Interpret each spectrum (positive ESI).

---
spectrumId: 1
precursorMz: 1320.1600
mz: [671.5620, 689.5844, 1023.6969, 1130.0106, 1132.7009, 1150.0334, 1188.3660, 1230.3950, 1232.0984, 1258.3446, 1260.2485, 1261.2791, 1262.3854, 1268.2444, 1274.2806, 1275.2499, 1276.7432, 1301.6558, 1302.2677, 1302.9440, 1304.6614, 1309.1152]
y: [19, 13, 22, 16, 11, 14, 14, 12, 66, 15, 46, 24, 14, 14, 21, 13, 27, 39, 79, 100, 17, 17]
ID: Composition C90H152NaO4+; not identified further. This ion alone may not settle the call. Elutes at 28.4 min.

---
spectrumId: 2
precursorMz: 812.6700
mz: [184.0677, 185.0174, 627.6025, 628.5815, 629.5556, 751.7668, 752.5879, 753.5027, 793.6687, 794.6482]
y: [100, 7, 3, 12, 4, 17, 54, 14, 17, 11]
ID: Tentative composition C47H92N2O6P+. What was isolated is the M+1 isotope of that ion. Elutes at 22.1 min.

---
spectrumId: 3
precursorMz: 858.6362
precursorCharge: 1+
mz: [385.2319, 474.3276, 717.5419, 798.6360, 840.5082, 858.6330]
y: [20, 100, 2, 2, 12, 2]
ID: Composition C51H89NO7P+; not identified further. A better scan would help confirm this. Elutes at 23.7 min.

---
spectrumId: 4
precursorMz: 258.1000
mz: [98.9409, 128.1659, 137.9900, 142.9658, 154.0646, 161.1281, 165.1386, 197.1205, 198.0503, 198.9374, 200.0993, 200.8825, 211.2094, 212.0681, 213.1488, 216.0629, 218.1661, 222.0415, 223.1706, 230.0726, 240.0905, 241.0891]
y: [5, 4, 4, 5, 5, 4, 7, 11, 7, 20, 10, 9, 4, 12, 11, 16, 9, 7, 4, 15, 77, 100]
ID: Precursor loses H2O to 240.0905. Small ions: 165.1386 C10H17N2+. Formula: undetermined. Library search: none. Elutes at 34.0 min.

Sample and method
Source: Homo sapiens
Acquired on: LTQ Velos ETD
Sample: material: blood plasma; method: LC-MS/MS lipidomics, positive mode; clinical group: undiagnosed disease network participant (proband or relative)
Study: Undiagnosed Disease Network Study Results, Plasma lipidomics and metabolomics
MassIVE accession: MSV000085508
